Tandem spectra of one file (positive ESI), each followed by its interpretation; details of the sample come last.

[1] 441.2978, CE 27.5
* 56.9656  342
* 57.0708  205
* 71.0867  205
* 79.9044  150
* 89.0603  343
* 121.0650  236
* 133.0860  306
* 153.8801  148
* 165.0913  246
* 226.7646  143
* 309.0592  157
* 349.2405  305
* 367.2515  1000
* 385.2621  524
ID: Ion formula probably C21H46O7P+. Much of the strong signal is not assigned to this ion.

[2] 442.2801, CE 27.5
* 69.0343  166 [C4H5O+]
* 70.0659  48 [C4H8N+]
* 71.0499  36 [C4H7O+]
* 81.0705  20 [C6H9+]
* 84.0814  21 [C5H10N+]
* 93.0704  22 [C7H9+]
* 95.0860  20 [C7H11+]
* 99.0446  38 [C5H7O2+]
* 107.0860  16 [C8H11+]
* 109.1014  18 [C8H13+]
* 111.0808  208 [C7H11O+]
* 123.0807  23 [C8H11O+]
* 125.0965  17 [C8H13O+]
* 139.0754  148 [C8H11O2+]
* 177.1274  17 [C12H17O+]
* 195.1380  88 [C12H19O2+]
* 205.1225  23 [C13H17O2+]
* 223.1330  26 [C13H19O3+]
* 336.2175  18 [C19H30NO4+]
* 410.2533  55 [C22H36NO6+ (loss of CH4O)]
* 424.2698  194 [C23H38NO6+ (loss of H2O)]
* 442.2803  1000 [C23H40NO7+ (precursor)]
ID: Ion C23H40NO7+, likely [M+H]+ of C23H39NO7; structure open.

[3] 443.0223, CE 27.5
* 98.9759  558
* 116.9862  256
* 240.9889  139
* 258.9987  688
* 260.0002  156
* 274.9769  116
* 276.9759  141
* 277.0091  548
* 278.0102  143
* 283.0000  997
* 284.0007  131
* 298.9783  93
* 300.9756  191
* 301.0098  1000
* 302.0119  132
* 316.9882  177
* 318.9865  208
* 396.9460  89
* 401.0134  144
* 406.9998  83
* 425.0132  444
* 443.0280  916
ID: Unknown.

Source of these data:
Study organism: Stemona japonica
Instrument: Q Exactive
Title: Reference metabolome of Stemona japonica, several tissues, redundant spectra removed
